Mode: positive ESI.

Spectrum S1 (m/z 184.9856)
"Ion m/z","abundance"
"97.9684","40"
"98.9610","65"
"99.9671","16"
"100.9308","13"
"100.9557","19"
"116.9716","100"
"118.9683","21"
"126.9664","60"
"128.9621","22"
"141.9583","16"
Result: Reads as inorganic or metal-containing ion. It comes off at 983 s.

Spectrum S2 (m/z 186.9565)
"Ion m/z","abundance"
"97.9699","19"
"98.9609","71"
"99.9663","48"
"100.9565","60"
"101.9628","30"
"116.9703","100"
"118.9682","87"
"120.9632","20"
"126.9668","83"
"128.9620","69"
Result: Reads as inorganic or metal-containing ion. It comes off at 989 s.

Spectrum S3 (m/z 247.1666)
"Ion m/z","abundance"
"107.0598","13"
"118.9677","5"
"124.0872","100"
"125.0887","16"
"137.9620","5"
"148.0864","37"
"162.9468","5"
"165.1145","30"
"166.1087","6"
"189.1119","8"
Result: Ion formula probably C16H23O2+. This scan alone may not settle the call. It comes off at 980 s.

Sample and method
Source: Homo sapiens
Mass spectrometer: maXis
Method: aqueous extract, maXis
Material: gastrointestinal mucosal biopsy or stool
Data set: Human dataset
MassIVE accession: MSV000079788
